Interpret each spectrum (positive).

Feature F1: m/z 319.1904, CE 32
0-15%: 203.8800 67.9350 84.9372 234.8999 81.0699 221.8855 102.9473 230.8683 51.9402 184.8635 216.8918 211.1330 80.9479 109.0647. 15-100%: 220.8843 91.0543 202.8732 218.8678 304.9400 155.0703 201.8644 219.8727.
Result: Tentative composition C19H27O4+. The spectrum may be mixed. Observed at 15.0 min.

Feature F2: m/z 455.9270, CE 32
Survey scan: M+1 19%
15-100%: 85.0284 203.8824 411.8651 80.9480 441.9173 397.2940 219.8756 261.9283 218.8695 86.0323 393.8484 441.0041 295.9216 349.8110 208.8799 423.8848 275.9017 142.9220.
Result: Reads as inorganic or metal-containing ion. (p = 0.80). Observed at 15.0 min.

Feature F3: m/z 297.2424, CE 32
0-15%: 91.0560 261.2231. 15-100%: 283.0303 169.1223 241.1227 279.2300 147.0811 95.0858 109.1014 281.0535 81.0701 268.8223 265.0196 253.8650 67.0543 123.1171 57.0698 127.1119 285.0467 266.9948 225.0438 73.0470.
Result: Assigned ions: 169.1223 C10H17O2+, 147.0811 C10H11O+, 109.1014 C8H13+, 95.0858 C7H11+, 81.0701 C6H9+, 67.0543 C5H7+. C18H33O3+; most likely C18H32O3 as [M+H]+. No structure assigned. The spectrum may be mixed. Observed at 15.1 min.

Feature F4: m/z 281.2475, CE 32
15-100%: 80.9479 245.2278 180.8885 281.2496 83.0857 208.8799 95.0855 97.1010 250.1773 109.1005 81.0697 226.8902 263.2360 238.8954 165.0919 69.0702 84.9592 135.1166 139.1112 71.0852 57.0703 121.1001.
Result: Neutral losses: H2O to 263.2360. Composition C18H33O2+; not identified further. The spectrum may be mixed. Observed at 15.1 min.

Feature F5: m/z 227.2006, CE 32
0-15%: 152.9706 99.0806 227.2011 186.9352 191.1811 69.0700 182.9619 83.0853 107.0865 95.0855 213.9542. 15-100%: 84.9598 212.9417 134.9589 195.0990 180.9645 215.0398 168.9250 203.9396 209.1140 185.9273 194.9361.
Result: Tentative composition C14H27O2+. This scan alone may not settle the call. Much of the strong signal is not assigned to this ion. The spectrum may be mixed. Observed at 15.1 min.

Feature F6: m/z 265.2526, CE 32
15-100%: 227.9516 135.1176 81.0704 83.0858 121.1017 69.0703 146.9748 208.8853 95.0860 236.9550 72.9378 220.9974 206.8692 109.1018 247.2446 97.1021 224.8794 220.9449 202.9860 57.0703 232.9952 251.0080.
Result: Composition C18H33O+; not identified further. This scan alone may not settle the call. The spectrum may be mixed. Observed at 15.1 min.

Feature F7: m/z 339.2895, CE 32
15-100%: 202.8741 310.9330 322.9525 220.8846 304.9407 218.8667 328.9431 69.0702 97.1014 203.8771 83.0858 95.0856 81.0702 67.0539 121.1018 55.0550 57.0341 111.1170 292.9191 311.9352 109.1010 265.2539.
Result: Fragments: 97.1014 C7H13+, 95.0856 C7H11+, 83.0858 C6H11+, 69.0702 C5H9+. Tentative composition C21H39O3+. Much of the strong signal is not assigned to this ion. The spectrum may be mixed. Observed at 15.1 min.

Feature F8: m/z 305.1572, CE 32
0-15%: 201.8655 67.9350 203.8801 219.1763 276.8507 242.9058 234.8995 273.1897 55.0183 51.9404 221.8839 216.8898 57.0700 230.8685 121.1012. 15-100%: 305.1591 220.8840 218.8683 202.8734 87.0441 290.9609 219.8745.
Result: Small ions: 121.1012 C9H13+, 87.0441 C4H7O2+, 57.0700 C4H9+, 55.0183 C3H3O+. The spectrum may be mixed. Observed at 15.1 min.

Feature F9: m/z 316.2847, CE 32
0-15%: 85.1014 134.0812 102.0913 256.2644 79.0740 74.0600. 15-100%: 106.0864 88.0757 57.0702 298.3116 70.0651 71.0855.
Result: Fragment formulas: 106.0864 C4H12NO2+, 88.0757 C4H10NO+, 85.1014 C6H13+, 71.0855 C5H11+, 70.0651 C4H8N+, 57.0702 C4H9+. C18H38NO3+; most likely C18H37NO3 as [M+H]+. No structure assigned. (p = 0.71) The spectrum may be mixed. Observed at 15.1 min.
Candidates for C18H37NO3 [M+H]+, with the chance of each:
N,N-bis(2-hydroxyethyl)tetradecanamide, CCCCCCCCCCCCCC(=O)N(CCO)CCO (25%)
something else (75%)

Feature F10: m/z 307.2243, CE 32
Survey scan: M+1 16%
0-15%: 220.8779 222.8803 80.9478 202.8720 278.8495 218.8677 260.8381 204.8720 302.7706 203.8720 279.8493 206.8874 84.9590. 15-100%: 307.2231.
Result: Tentative composition C17H32NaO3+. Another ion of the same compound would help confirm this. Observed at 15.1 min.

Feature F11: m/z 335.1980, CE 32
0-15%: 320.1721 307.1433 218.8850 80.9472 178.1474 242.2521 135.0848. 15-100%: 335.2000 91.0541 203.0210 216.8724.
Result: Composition C21H28NaO2+; not identified further. This scan alone may not settle the call. The spectrum may be mixed. Observed at 15.1 min.

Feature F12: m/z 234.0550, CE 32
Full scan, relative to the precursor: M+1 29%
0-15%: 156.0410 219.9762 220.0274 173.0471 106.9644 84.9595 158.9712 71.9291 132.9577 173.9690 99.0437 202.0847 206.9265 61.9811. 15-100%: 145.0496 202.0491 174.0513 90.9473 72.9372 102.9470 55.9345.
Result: Small ions: 145.0496 C6H9O4+, 99.0437 C5H7O2+. Observed at 15.1 min.

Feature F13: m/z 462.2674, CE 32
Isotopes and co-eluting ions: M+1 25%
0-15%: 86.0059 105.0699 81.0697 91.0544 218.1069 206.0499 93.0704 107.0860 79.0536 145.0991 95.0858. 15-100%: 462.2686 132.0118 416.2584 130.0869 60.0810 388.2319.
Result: Tentative composition C26H40NO4S+. The call may need more than this one scan. (p = 0.55). Observed at 15.1 min.

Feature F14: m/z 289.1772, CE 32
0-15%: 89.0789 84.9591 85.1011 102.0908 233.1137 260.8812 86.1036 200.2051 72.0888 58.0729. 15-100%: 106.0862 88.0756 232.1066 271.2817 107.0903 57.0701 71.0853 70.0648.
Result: Small ions: 106.0862 C4H12NO2+, 88.0756 C4H10NO+, 85.1011 C6H13+, 71.0853 C5H11+, 70.0648 C4H8N+, 57.0701 C4H9+. Commonly read as 70.0648 (proline immonium), though other structures fit. The spectrum may be mixed. Observed at 15.1 min.

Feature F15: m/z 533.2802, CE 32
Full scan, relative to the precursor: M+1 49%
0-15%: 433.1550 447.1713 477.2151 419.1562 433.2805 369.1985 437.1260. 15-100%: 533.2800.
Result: Ranked ion formulas (unconfirmed): C26H47O7P2+ (71% of fragment height). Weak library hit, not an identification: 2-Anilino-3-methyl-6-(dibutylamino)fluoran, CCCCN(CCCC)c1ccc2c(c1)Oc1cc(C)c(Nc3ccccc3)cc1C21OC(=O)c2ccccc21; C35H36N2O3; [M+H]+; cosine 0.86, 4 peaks. Observed at 15.1 min.

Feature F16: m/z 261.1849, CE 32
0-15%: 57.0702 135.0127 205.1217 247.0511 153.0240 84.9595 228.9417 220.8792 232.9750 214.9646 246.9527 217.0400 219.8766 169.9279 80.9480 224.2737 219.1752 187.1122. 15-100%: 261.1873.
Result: Neutral losses: C4H8 to 205.1217. Composition C17H25O2+; not identified further. This scan alone may not settle the call. The spectrum may be mixed. Observed at 15.1 min.

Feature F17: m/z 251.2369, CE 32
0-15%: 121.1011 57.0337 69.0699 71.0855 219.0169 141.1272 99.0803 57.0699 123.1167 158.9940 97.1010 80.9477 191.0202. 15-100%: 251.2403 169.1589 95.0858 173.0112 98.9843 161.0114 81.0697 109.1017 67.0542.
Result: Small ions: 169.1589 C11H21O+, 121.1011 C9H13+, 109.1017 C8H13+, 95.0858 C7H11+, 81.0697 C6H9+, 69.0699 C5H9+, 67.0542 C5H7+, 57.0337 C3H5O+. The spectrum may be mixed. Observed at 15.1 min.

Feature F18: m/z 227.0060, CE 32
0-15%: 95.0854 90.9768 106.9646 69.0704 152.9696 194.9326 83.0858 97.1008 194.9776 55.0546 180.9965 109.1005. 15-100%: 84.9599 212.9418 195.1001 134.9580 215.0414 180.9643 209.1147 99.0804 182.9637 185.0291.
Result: Neutral losses: C2H6O to 180.9643. The spectrum may be mixed. Observed at 15.1 min.

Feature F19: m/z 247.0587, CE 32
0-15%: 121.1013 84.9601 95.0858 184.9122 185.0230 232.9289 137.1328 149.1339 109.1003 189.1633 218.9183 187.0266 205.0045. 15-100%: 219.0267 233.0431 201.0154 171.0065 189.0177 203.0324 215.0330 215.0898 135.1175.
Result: Neutral losses: C2H4 to 219.0267. Small ions: 95.0858 C7H11+. The spectrum may be mixed. Observed at 15.1 min.

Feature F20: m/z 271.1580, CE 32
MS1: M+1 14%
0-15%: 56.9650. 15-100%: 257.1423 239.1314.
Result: Reads as calcium adduct ion (CaC13H27O3+). (p = 0.82). Observed at 15.1 min.

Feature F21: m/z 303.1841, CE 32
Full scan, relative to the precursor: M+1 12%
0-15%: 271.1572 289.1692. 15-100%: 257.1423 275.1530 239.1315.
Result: Reads as metal adduct ion. (p = 0.65). Observed at 15.1 min.

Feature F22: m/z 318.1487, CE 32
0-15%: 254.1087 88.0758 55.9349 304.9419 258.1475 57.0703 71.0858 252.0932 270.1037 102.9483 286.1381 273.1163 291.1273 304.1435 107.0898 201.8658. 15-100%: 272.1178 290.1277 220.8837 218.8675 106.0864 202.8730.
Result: Small ions: 106.0864 C4H12NO2+, 88.0758 C4H10NO+, 71.0858 C5H11+, 57.0703 C4H9+. The spectrum may be mixed. Observed at 15.1 min.

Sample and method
Sample origin: Homo sapiens
MS platform: Thermo Q Exactive HF-X Orbitrap
Material: seminal plasma
Birth outcome: Not-live birth
Clinical group: normal semen quality
Run details: chromatography: Reversed phase; Acquity UPLC HSS T3 C18 (100 x 2.1mm, 1.8um); seminal quality: NSQ
Data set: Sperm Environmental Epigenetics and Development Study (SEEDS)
